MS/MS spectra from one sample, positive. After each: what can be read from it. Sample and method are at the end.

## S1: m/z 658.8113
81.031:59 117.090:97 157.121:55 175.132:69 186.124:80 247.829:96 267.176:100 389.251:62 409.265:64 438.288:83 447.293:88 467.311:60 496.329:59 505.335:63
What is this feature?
By mass alone: 157.121 C9H17O2+. Observed at 10.0 min.

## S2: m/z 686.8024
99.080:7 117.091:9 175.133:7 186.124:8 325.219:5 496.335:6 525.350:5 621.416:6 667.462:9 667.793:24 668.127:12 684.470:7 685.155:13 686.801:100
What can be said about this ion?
By mass alone: 117.091 C6H13O2+, 99.080 C6H11O+. Observed at 10.1 min.

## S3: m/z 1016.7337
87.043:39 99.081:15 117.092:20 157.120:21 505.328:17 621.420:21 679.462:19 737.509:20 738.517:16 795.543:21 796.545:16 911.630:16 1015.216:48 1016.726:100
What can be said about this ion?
By mass alone: 99.081 C6H11O+, 87.043 C4H7O2+. Observed at 10.2 min.

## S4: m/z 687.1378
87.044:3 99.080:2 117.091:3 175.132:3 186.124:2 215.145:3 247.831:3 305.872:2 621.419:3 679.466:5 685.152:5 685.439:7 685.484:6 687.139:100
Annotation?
By mass alone: 117.091 C6H13O2+, 99.080 C6H11O+, 87.044 C4H7O2+. Observed at 10.2 min.

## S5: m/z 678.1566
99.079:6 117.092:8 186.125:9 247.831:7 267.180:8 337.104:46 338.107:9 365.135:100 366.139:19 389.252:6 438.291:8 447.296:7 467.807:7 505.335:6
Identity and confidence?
Candidate ion formulas, none certain: C32H28N3O14+ (score 0.08, explains 49%). Observed at 10.2 min.

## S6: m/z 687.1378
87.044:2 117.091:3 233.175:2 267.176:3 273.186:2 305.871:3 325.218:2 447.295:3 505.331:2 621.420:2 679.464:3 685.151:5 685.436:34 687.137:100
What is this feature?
By mass alone: 117.091 C6H13O2+, 87.044 C4H7O2+. Observed at 10.2 min.

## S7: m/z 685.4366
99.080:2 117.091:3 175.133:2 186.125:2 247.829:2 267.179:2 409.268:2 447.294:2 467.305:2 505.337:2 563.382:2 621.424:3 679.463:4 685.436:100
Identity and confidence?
Tentative composition C42H63NaO4P+. Another ion of the same compound would help confirm this. Observed at 10.2 min.

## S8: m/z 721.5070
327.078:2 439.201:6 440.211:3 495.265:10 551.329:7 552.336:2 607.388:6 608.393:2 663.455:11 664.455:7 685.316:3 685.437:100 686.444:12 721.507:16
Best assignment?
Tentative composition C44H70N2O4P+. Another ion of the same compound would help confirm this. Much of the strong signal is not assigned to this ion. Observed at 10.2 min.

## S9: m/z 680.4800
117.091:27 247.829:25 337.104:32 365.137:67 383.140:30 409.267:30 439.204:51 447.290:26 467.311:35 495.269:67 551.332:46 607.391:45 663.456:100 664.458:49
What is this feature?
Tentative composition C42H67NO4P+. A better scan would help confirm this. Observed at 10.2 min.

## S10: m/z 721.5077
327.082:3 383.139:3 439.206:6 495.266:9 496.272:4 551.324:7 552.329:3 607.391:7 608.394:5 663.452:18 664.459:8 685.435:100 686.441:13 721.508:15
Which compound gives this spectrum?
Tentative composition C44H70N2O4P+. Another ion of the same compound would help confirm this. Much of the strong signal is not assigned to this ion. Observed at 10.3 min.

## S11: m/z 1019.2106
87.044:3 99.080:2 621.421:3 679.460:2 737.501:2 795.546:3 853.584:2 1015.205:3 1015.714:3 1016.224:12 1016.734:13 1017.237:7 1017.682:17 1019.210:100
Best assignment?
By mass alone: 99.080 C6H11O+, 87.044 C4H7O2+. Observed at 10.3 min.

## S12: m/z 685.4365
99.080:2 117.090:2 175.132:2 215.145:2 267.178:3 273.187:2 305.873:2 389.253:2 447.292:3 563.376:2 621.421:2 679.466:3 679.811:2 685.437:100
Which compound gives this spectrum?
Tentative composition C42H63NaO4P+. Another ion of the same compound would help confirm this. Observed at 10.3 min.

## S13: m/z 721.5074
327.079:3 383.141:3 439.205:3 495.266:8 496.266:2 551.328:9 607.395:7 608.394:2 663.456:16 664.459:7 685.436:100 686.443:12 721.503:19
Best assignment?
Tentative composition C44H70N2O4P+. Another ion of the same compound would help confirm this. Much of the strong signal is not assigned to this ion. Observed at 10.3 min.

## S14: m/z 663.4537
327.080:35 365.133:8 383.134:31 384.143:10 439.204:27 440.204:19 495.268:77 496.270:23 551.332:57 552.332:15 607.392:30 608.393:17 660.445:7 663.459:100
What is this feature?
No annotation. Observed at 10.3 min.

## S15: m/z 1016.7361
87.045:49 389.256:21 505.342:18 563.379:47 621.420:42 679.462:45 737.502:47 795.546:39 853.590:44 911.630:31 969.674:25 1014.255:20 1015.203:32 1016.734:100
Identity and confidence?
Unassigned. Observed at 10.3 min.

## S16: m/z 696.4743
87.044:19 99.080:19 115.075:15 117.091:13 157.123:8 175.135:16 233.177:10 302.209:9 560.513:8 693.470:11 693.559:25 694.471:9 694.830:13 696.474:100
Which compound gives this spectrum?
By mass alone: 115.075 C6H11O2+, 99.080 C6H11O+, 87.044 C4H7O2+. Observed at 10.4 min.

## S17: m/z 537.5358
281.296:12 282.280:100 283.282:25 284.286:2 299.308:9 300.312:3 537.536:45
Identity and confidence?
The ion is C34H69N2O2+. A better scan would help confirm this. Observed at 10.4 min.

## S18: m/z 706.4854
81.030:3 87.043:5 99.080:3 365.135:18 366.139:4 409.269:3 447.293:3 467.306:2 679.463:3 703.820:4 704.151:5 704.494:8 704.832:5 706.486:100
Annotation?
By mass alone: 99.080 C6H11O+, 87.043 C4H7O2+. Observed at 10.4 min.

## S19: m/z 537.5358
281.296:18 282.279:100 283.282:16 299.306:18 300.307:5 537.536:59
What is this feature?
The ion is C34H69N2O2+. Observed at 10.4 min.

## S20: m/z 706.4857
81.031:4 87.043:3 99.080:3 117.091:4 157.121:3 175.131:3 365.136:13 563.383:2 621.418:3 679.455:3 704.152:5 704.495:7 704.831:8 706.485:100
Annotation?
By mass alone: 117.091 C6H13O2+, 99.080 C6H11O+. Observed at 10.5 min.

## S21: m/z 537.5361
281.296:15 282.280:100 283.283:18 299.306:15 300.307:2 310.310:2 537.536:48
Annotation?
The ion is C34H69N2O2+. A better scan would help confirm this. Observed at 10.5 min.

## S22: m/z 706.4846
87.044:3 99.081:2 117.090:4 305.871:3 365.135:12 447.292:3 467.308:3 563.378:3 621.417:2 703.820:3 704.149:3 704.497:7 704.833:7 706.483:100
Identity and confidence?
By mass alone: 117.090 C6H13O2+, 87.044 C4H7O2+. Observed at 10.5 min.

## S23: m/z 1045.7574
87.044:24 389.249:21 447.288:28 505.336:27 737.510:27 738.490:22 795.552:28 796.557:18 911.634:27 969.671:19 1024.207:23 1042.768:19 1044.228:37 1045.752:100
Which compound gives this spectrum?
Not annotated. Observed at 10.5 min.

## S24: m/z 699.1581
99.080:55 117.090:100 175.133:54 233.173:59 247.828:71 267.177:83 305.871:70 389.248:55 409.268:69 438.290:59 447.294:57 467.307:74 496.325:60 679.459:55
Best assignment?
By mass alone: 117.090 C6H13O2+, 99.080 C6H11O+. Observed at 10.5 min.

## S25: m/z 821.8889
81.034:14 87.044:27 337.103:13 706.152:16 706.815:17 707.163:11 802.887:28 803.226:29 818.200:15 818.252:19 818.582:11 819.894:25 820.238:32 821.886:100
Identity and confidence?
By mass alone: 87.044 C4H7O2+, 81.034 C5H5O+. Observed at 10.6 min.

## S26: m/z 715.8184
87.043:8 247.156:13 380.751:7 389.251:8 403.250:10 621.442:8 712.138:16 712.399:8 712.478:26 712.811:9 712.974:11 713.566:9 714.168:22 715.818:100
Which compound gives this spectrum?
By mass alone: 87.043 C4H7O2+. Observed at 10.6 min.

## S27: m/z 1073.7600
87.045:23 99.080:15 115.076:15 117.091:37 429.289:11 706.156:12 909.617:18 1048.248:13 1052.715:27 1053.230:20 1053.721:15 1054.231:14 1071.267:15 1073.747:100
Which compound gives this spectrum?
By mass alone: 117.091 C6H13O2+, 99.080 C6H11O+. Observed at 10.7 min.

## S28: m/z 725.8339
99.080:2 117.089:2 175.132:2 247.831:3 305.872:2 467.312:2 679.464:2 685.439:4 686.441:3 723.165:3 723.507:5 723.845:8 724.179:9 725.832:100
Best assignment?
By mass alone: 99.080 C6H11O+. Observed at 10.8 min.

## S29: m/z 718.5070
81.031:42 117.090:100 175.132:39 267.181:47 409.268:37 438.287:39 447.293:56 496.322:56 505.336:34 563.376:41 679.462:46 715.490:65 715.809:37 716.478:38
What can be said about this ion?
By mass alone: 117.090 C6H13O2+. Observed at 10.8 min.

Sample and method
Source: Homo sapiens
MS platform: maXis
Sample: material: feces
Project: Danone fermentation study
Repository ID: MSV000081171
